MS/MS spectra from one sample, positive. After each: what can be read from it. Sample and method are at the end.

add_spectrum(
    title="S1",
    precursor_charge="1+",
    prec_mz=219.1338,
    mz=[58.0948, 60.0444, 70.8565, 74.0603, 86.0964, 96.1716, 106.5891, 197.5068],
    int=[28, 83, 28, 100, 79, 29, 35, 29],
    ann=["", "C2H6NO+", "", "C3H8NO+", "C5H12N+", "", "", ""]
)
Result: Tentatively Serylleucine, CC(C)CC(NC(=O)C(N)CO)C(=O)O or a related isomer (C9H18N2O4, [M+H]+). RT 1147 s. CE 50.
Structure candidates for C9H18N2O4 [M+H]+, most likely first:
- Serylleucine, CC(C)CC(NC(=O)C(N)CO)C(=O)O, p=46%
- none of these, p=54%

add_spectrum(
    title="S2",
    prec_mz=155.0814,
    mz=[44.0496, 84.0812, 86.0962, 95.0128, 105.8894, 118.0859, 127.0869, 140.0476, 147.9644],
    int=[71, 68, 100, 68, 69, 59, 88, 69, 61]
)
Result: Best ion formula, uncertain: C7H11N2O2+. The spectrum may be mixed. RT 1158 s. CE 50.

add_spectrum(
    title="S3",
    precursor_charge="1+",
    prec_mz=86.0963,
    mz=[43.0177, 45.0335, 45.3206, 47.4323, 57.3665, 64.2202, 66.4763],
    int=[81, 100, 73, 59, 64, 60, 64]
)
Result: Best ion formula, uncertain: C5H12N+. This scan alone may not settle the call. Some main peaks are unassigned, so the spectrum may be mixed. RT 1173 s. CE 50.

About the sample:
Sample origin: Escherichia coli
MS platform: Thermo Orbitrap Exploris 240
Material: culture supernatant
Strain: clinical isolate
Dose: 4x MIC
Time: 4 h
Title: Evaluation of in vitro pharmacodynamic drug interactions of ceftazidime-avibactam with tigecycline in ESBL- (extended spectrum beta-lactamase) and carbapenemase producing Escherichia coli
